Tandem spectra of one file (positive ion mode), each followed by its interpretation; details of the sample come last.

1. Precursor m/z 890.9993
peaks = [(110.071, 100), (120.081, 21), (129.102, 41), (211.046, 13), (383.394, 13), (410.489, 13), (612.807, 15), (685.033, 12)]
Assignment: Fragments with one fitting formula: 129.102 C6H13N2O+, 120.081 C8H10N+, 110.071 C5H8N3+. The spectrum may be mixed. Elutes at 709 s. Energy setting: 50.

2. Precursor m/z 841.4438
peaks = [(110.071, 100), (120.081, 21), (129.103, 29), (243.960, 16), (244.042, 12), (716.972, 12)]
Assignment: Fragments with one fitting formula: 120.081 C8H10N+, 110.071 C5H8N3+. The spectrum may be mixed. Elutes at 711 s. Energy setting: 50.

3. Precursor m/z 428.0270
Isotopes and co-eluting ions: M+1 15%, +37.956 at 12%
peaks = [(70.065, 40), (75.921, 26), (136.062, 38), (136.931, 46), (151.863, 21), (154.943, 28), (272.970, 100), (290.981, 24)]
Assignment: Reads as inorganic or metal-containing ion. This scan alone may not settle the call. Elutes at 710 s. Energy setting: 50.

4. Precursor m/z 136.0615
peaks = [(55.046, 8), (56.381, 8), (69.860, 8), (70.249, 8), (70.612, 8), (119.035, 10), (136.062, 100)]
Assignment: The ion is C5H6N5+. This scan alone may not settle the call. Elutes at 709 s. Energy setting: 50.

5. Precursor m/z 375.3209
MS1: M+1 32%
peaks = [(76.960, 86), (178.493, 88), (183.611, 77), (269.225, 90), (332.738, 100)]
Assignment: Ion formula probably C20H43N2O4+. This scan alone may not settle the call. Much of the strong signal is not assigned to this ion. Elutes at 711 s. Energy setting: 50.

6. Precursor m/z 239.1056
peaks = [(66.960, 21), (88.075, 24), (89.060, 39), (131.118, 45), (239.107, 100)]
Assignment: Likely 4-(2-Hydroxyethyl)-1-piperazineethanesulfonic acid, O=S(=O)(O)CCN1CCN(CCO)CC1 (C8H18N2O4S, [M+H]+). The spectrum may be mixed. Elutes at 709 s. Energy setting: 50.
Fragment ions: 88.075: C4H10NO+; 89.060: C4H9O2+; 131.118: C6H15N2O+; 239.107: precursor
Structure candidates for C8H18N2O4S [M+H]+, most likely first: 4-(2-Hydroxyethyl)-1-piperazineethanesulfonic acid, O=S(=O)(O)CCN1CCN(CCO)CC1, p=0.87; none of these, p=0.13

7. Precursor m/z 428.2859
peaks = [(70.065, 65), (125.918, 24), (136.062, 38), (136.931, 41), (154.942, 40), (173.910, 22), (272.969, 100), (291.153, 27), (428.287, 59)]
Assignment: Fragments with one fitting formula: 136.062 C5H6N5+, 70.065 C4H8N+. The spectrum may be mixed. Elutes at 710 s. Energy setting: 50.

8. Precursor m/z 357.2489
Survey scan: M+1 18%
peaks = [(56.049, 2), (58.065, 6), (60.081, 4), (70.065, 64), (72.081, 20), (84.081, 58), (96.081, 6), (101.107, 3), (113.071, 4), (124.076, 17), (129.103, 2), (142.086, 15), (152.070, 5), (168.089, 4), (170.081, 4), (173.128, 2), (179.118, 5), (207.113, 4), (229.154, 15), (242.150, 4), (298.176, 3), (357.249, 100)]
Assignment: C17H33N4O4+; most likely C17H32N4O4 as [M+H]+. No structure assigned. The call may need more than this one scan. Elutes at 710 s. Energy setting: 50.
Fragment ions: 58.065: C3H8N+; 60.081: C3H10N+; 70.065: C4H8N+; 72.081: C4H10N+; 84.081: C5H10N+; 96.081: C6H10N+; 101.107: C5H13N2+; 113.071: C5H9N2O+; 124.076: C7H10NO+; 142.086: C7H12NO2+; 152.070: C8H10NO2+; 170.081: C8H12NO3+; 179.118: C10H15N2O+; 229.154: C11H21N2O3+; 242.150: C11H20N3O3+; 298.176: C14H24N3O4+ (C3H9N lost); 357.249: precursor

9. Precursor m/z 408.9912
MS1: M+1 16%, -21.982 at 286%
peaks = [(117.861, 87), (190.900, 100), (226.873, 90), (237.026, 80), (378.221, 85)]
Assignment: The ion is C10H12KN4NaO8P+. This ion alone may not settle the call. Much of the strong signal is not assigned to this ion. Elutes at 711 s. Energy setting: 50.

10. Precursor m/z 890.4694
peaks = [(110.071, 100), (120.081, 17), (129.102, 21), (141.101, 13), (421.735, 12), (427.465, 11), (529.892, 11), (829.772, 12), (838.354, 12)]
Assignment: Fragments with one fitting formula: 129.102 C6H13N2O+, 120.081 C8H10N+, 110.071 C5H8N3+. Elutes at 712 s. Energy setting: 50.

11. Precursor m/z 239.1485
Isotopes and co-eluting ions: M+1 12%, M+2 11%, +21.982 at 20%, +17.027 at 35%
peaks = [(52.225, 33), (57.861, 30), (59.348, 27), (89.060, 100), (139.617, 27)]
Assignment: The ion is C10H23O6+. This scan alone may not settle the call. Elutes at 711 s. Energy setting: 50.

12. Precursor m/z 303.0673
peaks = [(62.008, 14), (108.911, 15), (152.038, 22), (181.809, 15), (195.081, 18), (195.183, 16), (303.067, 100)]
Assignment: Ion formula probably C8H19N2O6S2+. Elutes at 711 s. Energy setting: 50.

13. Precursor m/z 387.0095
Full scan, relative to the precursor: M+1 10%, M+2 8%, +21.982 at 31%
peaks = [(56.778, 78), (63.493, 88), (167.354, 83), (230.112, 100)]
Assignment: The ion is C10H13KN4O8P+. This ion alone may not settle the call. Much of the strong signal is not assigned to this ion. Elutes at 710 s. Energy setting: 50.

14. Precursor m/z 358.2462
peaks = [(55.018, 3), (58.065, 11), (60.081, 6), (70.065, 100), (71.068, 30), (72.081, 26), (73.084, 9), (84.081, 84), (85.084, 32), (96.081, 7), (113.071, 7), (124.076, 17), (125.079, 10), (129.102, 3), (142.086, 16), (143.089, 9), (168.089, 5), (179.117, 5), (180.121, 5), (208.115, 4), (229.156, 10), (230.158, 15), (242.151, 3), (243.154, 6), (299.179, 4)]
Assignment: Fragments with one fitting formula: 142.086 C7H12NO2+, 124.076 C7H10NO+, 113.071 C5H9N2O+, 96.081 C6H10N+, 84.081 C5H10N+, 72.081 C4H10N+, 70.065 C4H8N+, 60.081 C3H10N+, 58.065 C3H8N+. The spectrum may be mixed. Elutes at 711 s. Energy setting: 50.

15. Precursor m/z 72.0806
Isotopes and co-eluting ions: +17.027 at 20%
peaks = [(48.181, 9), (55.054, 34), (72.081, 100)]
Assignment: The ion is C4H10N+. Possibly formed in the source. Elutes at 709 s. Energy setting: 50.
Fragment ions: 55.054: C4H7+ (NH3 lost); 72.081: precursor

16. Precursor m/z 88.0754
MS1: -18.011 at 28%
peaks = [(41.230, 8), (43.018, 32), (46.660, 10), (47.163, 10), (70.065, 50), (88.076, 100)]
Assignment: The ion is C4H10NO+. Possibly formed in the source. Elutes at 710 s. Energy setting: 50.
Fragment ions: 43.018: C2H3O+ (C2H7N lost); 70.065: C4H8N+ (H2O lost); 88.076: precursor

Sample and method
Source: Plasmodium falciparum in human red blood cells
Acquired on: Thermo Orbitrap Exploris 240
Sample metadata: strain: PfD7-GFP; material: red blood cells; health: infected; dose: 41 µM; time: 8 h; chromatography: HILIC; Atlantis Premier BEH Z-HILIC (100 x 2.1mm, 1.7um)
Study: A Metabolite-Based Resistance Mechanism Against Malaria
